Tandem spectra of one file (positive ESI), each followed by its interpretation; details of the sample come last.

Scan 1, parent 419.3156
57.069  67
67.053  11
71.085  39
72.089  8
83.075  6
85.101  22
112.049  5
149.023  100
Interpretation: Candidate ion formulas, none certain: C26H43O4+, score 0.86. The first would be C26H42O4 as [M+H]+. If C26H43O4+: fragments: 149.023 C8H5O3+, 85.101 C6H13+, 71.085 C5H11+, 67.053 C5H7+, 57.069 C4H9+. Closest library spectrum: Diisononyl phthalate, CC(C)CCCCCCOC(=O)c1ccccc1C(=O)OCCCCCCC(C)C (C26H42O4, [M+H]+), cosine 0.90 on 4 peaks; too weak to name it. Retention 10.1 min.

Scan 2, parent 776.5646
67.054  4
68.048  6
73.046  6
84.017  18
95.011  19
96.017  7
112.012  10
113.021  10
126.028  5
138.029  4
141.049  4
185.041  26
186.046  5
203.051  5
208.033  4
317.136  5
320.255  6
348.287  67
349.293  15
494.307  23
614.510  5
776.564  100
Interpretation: Probably HexCer 37:3;O3, C43H79NO9, as [M+Na]+. (p = 0.81). Retention 10.1 min.
Assigned peaks: 67.054 C5H7+; 95.011 C3H4NaO2+; 113.021 C3H6NaO3+; 185.041 C6H10NaO5+; 317.136 C16H22NaO5+; 320.255 C18H35NNaO2+; 348.287 C20H39NNaO2+; 494.307 C25H45NNaO7+; 614.510 C37H69NNaO4+; 776.564 C43H79NNaO9+ (precursor)

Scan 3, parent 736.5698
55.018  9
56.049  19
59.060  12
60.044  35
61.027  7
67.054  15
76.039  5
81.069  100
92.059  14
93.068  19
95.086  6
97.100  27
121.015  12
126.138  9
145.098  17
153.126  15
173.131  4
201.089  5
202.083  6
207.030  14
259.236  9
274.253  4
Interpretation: Probably HexCer 37:3;O3, C43H79NO9, as [M+H-H2O]+. This scan alone may not settle the call. (p = 0.71). Retention 10.1 min.
Assigned peaks: 55.018 C3H3O+; 56.049 C3H6N+; 60.044 C2H6NO+; 67.054 C5H7+; 76.039 C2H6NO2+; 81.069 C6H9+; 95.086 C7H11+; 97.100 C7H13+; 153.126 C10H17O+; 274.253 C19H32N+

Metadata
Species: Tunicata
Instrument: 6545 Q-TOF LC/MS
Study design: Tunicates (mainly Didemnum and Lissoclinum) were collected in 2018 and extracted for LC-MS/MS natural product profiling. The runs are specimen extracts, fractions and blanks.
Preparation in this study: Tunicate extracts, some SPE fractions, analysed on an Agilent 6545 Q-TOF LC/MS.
Material: tunicate
Method: Agilent 6545 Q-TOF LC/MS
Title: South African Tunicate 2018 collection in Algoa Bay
